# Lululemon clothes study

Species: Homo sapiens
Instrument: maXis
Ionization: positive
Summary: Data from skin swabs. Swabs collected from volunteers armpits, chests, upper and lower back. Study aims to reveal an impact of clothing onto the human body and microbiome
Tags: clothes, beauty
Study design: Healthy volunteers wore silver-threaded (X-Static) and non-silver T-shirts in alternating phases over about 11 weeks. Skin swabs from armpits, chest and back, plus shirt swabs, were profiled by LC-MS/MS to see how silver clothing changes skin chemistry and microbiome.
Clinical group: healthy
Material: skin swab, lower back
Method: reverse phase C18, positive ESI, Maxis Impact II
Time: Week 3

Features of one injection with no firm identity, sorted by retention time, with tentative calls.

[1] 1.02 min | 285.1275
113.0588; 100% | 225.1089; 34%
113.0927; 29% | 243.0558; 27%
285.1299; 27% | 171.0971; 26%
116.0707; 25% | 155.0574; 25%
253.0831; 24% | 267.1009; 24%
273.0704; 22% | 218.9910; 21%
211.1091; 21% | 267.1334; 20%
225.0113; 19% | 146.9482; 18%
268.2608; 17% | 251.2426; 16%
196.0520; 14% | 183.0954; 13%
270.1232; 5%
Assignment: Mass differences fit C2H4O2 to 225.1089. By mass alone: 116.0707 C5H10NO2+.

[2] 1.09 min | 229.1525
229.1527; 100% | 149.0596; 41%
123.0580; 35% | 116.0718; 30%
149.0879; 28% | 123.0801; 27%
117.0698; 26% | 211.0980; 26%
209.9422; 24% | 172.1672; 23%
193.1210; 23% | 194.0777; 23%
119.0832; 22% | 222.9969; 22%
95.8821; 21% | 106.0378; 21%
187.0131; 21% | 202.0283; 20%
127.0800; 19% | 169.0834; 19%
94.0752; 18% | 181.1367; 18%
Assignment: Ion formula probably C11H21N2O3+. This scan alone may not settle the call. Much of the strong signal is not assigned to this ion.

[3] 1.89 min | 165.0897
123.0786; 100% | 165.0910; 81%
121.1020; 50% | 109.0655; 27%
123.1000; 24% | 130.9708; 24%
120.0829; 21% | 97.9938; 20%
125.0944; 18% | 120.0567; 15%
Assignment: Ion formula probably C10H13O2+. This scan alone may not settle the call. Estimated probability 0.89.

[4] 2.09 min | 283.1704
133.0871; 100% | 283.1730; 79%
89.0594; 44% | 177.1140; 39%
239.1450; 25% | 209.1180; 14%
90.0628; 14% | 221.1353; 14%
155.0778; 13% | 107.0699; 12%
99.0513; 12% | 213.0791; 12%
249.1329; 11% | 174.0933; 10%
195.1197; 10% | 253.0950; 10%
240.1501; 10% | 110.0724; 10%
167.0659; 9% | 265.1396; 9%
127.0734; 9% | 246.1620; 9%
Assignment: By mass alone: 107.0699 C4H11O3+, 89.0594 C4H9O2+.

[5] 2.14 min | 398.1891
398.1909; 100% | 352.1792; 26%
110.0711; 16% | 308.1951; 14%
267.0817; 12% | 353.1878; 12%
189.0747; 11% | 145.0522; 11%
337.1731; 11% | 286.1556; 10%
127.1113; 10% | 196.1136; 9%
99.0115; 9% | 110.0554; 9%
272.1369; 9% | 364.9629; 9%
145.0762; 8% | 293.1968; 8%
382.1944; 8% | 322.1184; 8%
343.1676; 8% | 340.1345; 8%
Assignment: No confident match or formula.

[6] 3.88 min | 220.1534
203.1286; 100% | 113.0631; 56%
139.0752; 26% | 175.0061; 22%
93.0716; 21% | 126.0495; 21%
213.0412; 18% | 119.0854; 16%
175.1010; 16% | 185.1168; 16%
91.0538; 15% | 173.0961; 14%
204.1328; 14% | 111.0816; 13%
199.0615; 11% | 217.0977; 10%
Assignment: Ion formula probably C10H22NO4+. Estimated probability 0.61.

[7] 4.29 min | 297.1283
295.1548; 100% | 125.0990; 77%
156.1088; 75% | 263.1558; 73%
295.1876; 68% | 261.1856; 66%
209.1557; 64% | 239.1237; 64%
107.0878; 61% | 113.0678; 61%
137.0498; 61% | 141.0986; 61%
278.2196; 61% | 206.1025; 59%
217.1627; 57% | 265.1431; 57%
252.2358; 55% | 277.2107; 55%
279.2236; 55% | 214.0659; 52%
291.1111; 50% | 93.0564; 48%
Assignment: Mass differences fit HPO3 to 217.1627, C2H8NO4P to 156.1088.

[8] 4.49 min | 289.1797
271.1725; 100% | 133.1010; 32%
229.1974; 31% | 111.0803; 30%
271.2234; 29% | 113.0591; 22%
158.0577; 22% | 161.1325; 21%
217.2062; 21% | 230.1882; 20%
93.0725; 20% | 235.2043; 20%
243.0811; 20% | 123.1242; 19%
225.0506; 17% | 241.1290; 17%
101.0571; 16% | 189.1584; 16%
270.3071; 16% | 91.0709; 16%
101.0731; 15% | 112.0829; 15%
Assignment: Ion formula probably C18H25O3+. Much of the strong signal is not assigned to this ion.

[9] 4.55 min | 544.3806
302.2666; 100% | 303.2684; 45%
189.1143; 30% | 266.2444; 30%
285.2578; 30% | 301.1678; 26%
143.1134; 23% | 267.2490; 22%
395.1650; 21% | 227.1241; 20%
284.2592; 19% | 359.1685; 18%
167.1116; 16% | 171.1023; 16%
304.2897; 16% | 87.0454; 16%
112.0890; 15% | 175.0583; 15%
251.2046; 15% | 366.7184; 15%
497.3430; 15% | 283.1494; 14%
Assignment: By mass alone: 87.0454 C4H7O2+.

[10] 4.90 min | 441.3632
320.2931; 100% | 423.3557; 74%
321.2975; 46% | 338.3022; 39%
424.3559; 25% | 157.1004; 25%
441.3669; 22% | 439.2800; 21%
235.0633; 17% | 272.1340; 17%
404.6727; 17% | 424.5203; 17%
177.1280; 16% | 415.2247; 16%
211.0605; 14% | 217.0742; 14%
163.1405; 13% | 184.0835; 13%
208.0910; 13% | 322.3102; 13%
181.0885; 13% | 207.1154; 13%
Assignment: Mass differences fit H2O to 423.3557.

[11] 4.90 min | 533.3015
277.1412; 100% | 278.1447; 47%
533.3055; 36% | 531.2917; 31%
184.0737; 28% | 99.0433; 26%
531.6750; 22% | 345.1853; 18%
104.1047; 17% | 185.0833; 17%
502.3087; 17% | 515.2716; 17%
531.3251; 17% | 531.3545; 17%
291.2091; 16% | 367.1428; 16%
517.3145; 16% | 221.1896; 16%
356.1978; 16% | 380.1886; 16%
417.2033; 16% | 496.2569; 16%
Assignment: No annotation.

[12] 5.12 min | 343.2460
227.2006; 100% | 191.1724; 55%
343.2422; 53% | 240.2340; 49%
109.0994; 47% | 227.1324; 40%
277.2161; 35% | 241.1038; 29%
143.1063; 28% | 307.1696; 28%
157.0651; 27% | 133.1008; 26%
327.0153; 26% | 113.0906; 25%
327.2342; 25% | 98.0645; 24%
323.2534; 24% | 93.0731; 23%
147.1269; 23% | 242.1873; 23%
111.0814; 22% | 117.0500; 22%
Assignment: Unknown.

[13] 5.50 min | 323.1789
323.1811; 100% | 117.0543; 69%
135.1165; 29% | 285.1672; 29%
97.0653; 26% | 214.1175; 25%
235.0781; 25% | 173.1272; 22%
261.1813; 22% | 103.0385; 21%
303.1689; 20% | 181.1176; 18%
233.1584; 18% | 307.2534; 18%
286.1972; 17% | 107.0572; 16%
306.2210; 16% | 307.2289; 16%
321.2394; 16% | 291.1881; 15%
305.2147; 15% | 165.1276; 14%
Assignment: By mass alone: 117.0543 C5H9O3+, 103.0385 C4H7O3+.

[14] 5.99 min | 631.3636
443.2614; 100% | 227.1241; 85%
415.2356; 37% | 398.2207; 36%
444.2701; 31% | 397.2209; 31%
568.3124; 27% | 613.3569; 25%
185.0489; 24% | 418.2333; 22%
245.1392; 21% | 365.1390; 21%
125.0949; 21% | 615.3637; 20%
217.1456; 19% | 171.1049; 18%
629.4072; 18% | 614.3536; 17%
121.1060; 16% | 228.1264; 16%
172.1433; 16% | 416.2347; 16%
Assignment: Candidate ion formulas, none certain: C40H47N4O3+ (88% of fragment height). Mass differences fit H2O to 613.3569.
